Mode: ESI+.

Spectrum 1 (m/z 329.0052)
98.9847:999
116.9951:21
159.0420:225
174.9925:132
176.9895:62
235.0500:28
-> Ion formula probably C9H19Cl3O4P+. The selected precursor is its M+2 isotope peak. Elutes at 20.6 min. Collision energy 27.5.

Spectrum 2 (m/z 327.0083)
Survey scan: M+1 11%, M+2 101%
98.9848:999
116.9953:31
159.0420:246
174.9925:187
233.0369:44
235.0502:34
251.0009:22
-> Ion formula probably C9H19Cl3O4P+. Elutes at 20.6 min. Collision energy 27.5.

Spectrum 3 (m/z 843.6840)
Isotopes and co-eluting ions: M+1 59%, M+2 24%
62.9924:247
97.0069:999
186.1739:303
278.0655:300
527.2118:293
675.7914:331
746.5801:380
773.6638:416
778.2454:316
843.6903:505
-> Ion formula probably C51H96KO6+. Another ion of the same compound would help confirm this. Some main peaks are unassigned, so the spectrum may be mixed. Elutes at 20.6 min. Collision energy 27.5.

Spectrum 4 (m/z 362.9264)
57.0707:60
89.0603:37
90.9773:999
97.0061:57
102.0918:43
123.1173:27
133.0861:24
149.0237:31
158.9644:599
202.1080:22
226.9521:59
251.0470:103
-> Likely salt cluster ion: C5H5O10Na6+. Elutes at 20.6 min. Collision energy 27.5.

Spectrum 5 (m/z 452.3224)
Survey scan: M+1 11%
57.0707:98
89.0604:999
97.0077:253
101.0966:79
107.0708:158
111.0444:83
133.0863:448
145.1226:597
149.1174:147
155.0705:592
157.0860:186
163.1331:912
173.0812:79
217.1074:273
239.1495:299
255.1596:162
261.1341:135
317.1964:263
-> Likely Bis[2-(2-butoxyethoxy)ethyl] hexandioate, CCCCOCCOCCOC(=O)CCCCC(=O)OCCOCCOCCCC (C22H42O8, [M+NH4]+). Elutes at 20.6 min. Collision energy 27.5.
Peaks: 239.1495 C10H23O6+; 217.1074 C10H17O5+; 173.0812 C8H13O4+; 163.1331 C8H19O3+ (piece *OCCOCCOCCCC); 157.0860 C8H13O3+; 155.0705 C8H11O3+; 149.1174 C7H17O3+; 145.1226 C8H17O2+ (piece *CCOCCOCCCC); 133.0863 C6H13O3+; 111.0444 C6H7O2+; 107.0708 C4H11O3+; 101.0966 C6H13O+ (piece *CCOCCCC); 89.0604 C4H9O2+; 57.0707 C4H9+ (piece *CCCC)
Possible structures for C22H42O8 [M+NH4]+ (probability): Bis[2-(2-butoxyethoxy)ethyl] hexandioate, CCCCOCCOCCOC(=O)CCCCC(=O)OCCOCCOCCCC 71%; none of these 29%

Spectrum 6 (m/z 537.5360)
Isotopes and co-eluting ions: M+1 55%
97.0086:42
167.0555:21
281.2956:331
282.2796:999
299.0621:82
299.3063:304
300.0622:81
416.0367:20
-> Ion formula probably C34H69N2O2+. The call may need more than this one scan. Elutes at 20.6 min. Collision energy 27.5.
Peaks: 299.3063 C18H39N2O+; 282.2796 C18H36NO+; 281.2956 C18H37N2+
Possible structures for C34H68N2O2 [M+H]+ (probability): N-[2-(hexadecanoylamino)ethyl]hexadecanamide, CCCCCCCCCCCCCCCC(=O)NCCNC(=O)CCCCCCCCCCCCCCC 48%; none of these 52%

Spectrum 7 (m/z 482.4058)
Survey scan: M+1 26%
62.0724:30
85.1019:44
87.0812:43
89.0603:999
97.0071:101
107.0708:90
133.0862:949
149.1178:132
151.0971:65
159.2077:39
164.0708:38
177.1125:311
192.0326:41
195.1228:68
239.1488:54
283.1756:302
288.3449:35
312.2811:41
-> C25H56NO7+; most likely C25H52O7 as [M+NH4]+. No structure assigned. Likely class: Organooxygen compounds. Elutes at 20.6 min. Collision energy 27.5.
Peaks: 283.1756 C12H27O7+; 195.1228 C8H19O5+; 151.0971 C6H15O4+; 149.1178 C7H17O3+; 107.0708 C4H11O3+; 87.0812 C5H11O+; 85.1019 C6H13+
Possible structures for C25H52O7 [M+NH4]+ (probability): CCCCCCCCCCCCCOCCOCCOCCOCCOCCOCCO 27%; CCCCCCCCCCCC(C)OCCOCCOCCOCCOCCOCCO (in silico) 8%; none of these 65%

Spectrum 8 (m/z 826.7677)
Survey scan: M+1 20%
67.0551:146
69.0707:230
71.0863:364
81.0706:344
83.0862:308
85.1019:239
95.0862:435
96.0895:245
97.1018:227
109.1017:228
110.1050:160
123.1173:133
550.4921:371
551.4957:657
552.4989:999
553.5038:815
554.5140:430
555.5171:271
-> Small ions: 123.1173 C9H15+, 109.1017 C8H13+, 97.1018 C7H13+, 95.0862 C7H11+, 85.1019 C6H13+, 83.0862 C6H11+, 81.0706 C6H9+, 71.0863 C5H11+, 69.0707 C5H9+, 67.0551 C5H7+. No confident formula. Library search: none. Elutes at 20.6 min. Collision energy 27.5.

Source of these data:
Organism or sample type: Homo sapiens
Instrument: Thermo Q Exactive Orbitrap
Time: day 19
Extract: hexane phase
Method: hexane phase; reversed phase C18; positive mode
Strain: TERT-hWA
Material: Adipocyte spheroids
Treatment: adipogenic differentiation cocktail
Data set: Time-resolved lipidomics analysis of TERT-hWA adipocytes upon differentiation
